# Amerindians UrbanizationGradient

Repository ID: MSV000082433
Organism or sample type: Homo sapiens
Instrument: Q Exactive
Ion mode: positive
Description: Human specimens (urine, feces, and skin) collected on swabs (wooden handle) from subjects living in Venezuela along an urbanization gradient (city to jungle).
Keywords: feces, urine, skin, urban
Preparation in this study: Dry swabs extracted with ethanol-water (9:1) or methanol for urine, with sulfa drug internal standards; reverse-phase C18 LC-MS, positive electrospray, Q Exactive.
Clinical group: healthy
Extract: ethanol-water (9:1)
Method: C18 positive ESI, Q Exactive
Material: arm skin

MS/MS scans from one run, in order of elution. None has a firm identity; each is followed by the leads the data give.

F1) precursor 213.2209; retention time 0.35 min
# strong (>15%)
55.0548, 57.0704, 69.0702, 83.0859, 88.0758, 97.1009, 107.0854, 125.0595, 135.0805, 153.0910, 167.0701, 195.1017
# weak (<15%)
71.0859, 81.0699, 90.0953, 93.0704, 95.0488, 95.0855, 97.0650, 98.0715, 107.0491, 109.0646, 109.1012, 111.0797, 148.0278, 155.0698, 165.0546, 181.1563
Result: C14H29O+; most likely C14H28O as [M+H]+. No structure assigned.

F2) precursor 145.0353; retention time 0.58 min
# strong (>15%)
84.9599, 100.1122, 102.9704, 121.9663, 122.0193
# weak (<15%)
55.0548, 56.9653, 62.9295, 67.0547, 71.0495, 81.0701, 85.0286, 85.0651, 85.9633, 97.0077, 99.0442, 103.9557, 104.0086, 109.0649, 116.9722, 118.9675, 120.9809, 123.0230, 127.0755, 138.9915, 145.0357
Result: Low-mass fragments fit 85.0286 C4H5O2+. No confident formula. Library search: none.

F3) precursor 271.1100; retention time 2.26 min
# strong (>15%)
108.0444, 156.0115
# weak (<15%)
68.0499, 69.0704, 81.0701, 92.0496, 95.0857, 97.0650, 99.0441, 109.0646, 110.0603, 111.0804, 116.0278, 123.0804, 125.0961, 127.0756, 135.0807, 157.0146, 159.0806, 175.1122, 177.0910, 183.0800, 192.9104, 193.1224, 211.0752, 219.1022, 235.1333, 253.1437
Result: Low-mass fragments fit 92.0496 C6H6N+. Tentative formulas, best first: C12H19N2O3S+ (score 0.14, explains 82%). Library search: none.

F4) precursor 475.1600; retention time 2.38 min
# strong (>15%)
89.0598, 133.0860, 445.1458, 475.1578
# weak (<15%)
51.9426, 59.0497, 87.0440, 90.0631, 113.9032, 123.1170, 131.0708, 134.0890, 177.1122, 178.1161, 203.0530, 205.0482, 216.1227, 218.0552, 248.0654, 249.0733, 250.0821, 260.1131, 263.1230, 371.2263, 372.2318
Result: Low-mass fragments fit 123.1170 C9H15+, 89.0598 C4H9O2+, 87.0440 C4H7O2+, 59.0497 C3H7O+. No confident formula. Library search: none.

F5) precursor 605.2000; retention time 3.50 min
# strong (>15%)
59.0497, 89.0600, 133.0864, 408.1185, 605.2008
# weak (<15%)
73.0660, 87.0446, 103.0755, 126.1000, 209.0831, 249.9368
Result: Low-mass fragments fit 133.0864 C6H13O3+, 103.0755 C5H11O2+, 89.0600 C4H9O2+, 59.0497 C3H7O+. No confident formula. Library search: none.

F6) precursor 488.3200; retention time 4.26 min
# strong (>15%)
97.1015 [C7H13+], 99.0440 [C5H7O2+], 107.0856 [C8H11+], 125.0961 [C8H13O+], 163.1113 [C11H15O+], 217.1449, 227.1274 [C12H19O4+], 283.1537 [C15H23O5+], 425.2525 [C23H37O7+ loss of C2H9NO]
# weak (<15%)
55.0549 [C4H7+], 59.0498 [C3H7O+], 71.0495 [C4H7O+], 79.0545 [C6H7+], 81.0702 [C6H9+], 83.0494 [C5H7O+], 83.0857 [C6H11+], 89.0600 [C4H9O2+], 95.0856 [C7H11+], 97.0647 [C6H9O+], 109.0651 [C7H9O+], 109.1015 [C8H13+], 123.0804 [C8H11O+], 133.1014 [C10H13+], 135.1167 [C10H15+], 145.1011 [C11H13+], 149.0962 [C10H13O+], 189.1120 [C9H17O4+], 228.1315
Result: Best ion formula, uncertain: C25H46NO8+.

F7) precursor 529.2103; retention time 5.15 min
# strong (>15%)
71.0859 [C5H11+], 85.1014 [C6H13+], 89.0599, 133.0861, 177.1125, 292.0942 [C16H15NNaO3+]
# weak (<15%)
55.0548, 57.0704 [C4H9+], 69.0703 [C5H9+], 81.0702, 83.0858 [C6H11+], 87.0442 [C4H7O2+], 90.0632, 93.0701, 95.0858, 97.1014 [C7H13+], 99.0442, 105.0335, 107.0855, 117.0699 [C9H9+], 119.0855, 125.0962 [C8H13O+], 134.0896, 238.1227 [C16H16NO+], 260.1047 [C16H15NNaO+], 371.2279, 447.3476, 529.2102 [C32H30N2NaO4+ precursor]
Result: Tentatively Asperphenamate, O=C(NC(COC(=O)C(Cc1ccccc1)NC(=O)c1ccccc1)Cc1ccccc1)c1ccccc1 (C32H30N2O4, [M+Na]+). Class: Carboxylic acids and derivatives.
Structure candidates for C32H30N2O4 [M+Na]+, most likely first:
  Asperphenamate, O=C(NC(COC(=O)C(Cc1ccccc1)NC(=O)c1ccccc1)Cc1ccccc1)c1ccccc1 57%
  not listed 43%

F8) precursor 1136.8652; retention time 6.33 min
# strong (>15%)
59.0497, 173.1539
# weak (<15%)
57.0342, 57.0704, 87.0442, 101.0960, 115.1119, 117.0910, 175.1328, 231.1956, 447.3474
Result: Low-mass fragments fit 173.1539 C10H21O2+, 115.1119 C7H15O+, 87.0442 C4H7O2+, 59.0497 C3H7O+, 57.0704 C4H9+. No confident formula. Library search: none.
